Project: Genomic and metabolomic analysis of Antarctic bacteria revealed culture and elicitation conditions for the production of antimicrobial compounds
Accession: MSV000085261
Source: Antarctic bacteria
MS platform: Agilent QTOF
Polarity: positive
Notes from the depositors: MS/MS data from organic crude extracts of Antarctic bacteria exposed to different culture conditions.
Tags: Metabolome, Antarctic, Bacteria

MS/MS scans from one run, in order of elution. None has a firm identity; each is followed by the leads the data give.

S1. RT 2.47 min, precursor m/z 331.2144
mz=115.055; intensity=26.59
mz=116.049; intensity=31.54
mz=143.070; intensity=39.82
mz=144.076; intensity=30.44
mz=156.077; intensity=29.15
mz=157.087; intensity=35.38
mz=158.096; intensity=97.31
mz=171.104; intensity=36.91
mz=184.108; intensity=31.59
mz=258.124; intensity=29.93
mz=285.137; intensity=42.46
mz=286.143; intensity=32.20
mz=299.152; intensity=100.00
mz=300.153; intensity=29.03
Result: Ion formula probably C23H27N2+. Some main peaks are unassigned, so the spectrum may be mixed.

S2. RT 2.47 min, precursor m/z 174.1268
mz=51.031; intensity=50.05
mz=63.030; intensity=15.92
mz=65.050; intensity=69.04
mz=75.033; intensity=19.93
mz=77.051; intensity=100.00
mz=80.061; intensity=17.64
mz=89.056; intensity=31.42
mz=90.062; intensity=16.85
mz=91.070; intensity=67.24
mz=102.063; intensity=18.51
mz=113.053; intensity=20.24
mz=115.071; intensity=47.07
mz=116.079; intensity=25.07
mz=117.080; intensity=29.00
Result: Composition C12H16N+; not identified further. A better scan would help confirm this. Some main peaks are unassigned, so the spectrum may be mixed.

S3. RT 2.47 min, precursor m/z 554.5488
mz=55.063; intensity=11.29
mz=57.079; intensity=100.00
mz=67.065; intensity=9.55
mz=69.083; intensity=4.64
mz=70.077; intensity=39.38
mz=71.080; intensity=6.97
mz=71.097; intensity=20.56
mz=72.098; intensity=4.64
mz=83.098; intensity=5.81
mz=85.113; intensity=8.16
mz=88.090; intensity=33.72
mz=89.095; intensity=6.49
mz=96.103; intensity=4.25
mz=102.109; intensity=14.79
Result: Ion formula probably C35H72NO3+. A better scan would help confirm this. Some main peaks are unassigned, so the spectrum may be mixed.

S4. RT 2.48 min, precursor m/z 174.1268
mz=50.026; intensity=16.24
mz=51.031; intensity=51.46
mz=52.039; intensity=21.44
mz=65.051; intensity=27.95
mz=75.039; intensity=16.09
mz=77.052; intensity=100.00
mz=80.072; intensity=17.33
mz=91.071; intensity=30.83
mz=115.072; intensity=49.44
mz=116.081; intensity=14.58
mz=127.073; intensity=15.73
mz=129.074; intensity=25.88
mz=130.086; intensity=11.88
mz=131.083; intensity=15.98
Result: Composition C12H16N+; not identified further. A better scan would help confirm this. Some main peaks are unassigned, so the spectrum may be mixed.

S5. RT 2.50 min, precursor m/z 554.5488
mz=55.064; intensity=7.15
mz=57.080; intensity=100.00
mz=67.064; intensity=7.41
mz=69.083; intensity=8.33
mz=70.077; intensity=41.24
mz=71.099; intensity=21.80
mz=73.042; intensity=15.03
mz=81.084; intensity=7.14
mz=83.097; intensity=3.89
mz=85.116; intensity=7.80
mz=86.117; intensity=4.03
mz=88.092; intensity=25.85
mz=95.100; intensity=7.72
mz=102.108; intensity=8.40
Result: Ion formula probably C35H72NO3+. A better scan would help confirm this. Some main peaks are unassigned, so the spectrum may be mixed.

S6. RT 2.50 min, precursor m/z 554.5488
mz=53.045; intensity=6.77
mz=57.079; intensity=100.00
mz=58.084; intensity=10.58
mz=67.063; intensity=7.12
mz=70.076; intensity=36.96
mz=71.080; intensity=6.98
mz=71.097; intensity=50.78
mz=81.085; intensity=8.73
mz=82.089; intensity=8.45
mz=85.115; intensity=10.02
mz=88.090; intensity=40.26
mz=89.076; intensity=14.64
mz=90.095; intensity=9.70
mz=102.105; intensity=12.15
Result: Ion formula probably C35H72NO3+. A better scan would help confirm this. Some main peaks are unassigned, so the spectrum may be mixed.

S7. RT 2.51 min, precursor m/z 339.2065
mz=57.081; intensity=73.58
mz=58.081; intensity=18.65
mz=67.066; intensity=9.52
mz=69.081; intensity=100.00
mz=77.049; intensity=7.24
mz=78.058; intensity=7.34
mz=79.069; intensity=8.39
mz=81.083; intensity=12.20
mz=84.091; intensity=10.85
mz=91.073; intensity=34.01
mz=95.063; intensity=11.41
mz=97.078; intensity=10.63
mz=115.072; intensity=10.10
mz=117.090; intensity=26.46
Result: Ion formula probably C21H27N2O2+. A better scan would help confirm this. Some main peaks are unassigned, so the spectrum may be mixed.

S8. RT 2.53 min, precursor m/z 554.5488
mz=55.052; intensity=4.79; id=C4H7+
mz=57.069; intensity=100.00; id=C4H9+
mz=58.074; intensity=6.54
mz=70.064; intensity=32.32
mz=71.085; intensity=24.94; id=C5H11+
mz=72.082; intensity=4.35
mz=73.028; intensity=4.24; id=C3H5O2+
mz=81.072; intensity=5.59
mz=85.100; intensity=8.09; id=C6H13+
mz=88.075; intensity=25.88
mz=95.085; intensity=3.61
mz=102.089; intensity=7.70
mz=114.087; intensity=3.48
mz=395.410; intensity=3.93
Result: Ion formula probably C35H72NO3+. Estimated probability 0.88.
